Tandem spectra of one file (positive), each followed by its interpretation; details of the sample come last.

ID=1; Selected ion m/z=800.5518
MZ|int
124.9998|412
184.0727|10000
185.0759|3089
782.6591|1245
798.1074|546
Tentative composition C45H80NNaO7P+. Class: Glycerophospholipids. This ion alone may not settle the call. tR 7.5 min.

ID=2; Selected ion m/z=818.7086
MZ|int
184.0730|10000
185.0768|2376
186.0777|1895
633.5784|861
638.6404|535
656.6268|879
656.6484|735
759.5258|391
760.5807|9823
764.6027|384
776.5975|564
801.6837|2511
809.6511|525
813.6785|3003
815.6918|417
Likely the lipid SM 41:1;O2 (C46H93N2O6P, [M+NH4]+). tR 7.8 min.

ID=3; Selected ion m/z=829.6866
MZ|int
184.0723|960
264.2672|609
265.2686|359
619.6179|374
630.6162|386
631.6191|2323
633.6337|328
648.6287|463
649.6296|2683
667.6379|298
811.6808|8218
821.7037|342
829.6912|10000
A weak lead: HexCer 41:2;O3, C47H89NO9, [M+NH4]+. tR 8.2 min.
Peak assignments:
- 184.0723 = C9H12O4+•
- 264.2672 = C18H34N+
- 619.6179 = C45H79+
- 630.6162 = C42H80NO2+ (C5H13NO7 lost)
- 631.6191 = C46H79+ (CH14N2O9 lost)
- 648.6287 = C42H82NO3+ (C5H11NO6 lost)
- 649.6296 = C46H81O+ (CH12N2O8 lost)
- 811.6808 = C47H91N2O8+ (H2O lost)
- 829.6912 = C47H93N2O9+ (precursor)

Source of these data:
Organism: Homo sapiens
Study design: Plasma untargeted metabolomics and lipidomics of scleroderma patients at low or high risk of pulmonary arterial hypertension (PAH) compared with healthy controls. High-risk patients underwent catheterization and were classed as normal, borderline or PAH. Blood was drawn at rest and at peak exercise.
This injection: material: plasma; treatment: rest; method: reversed-phase LC-MS, positive mode, QTOF; clinical group: scleroderma, low risk of PAH
Title: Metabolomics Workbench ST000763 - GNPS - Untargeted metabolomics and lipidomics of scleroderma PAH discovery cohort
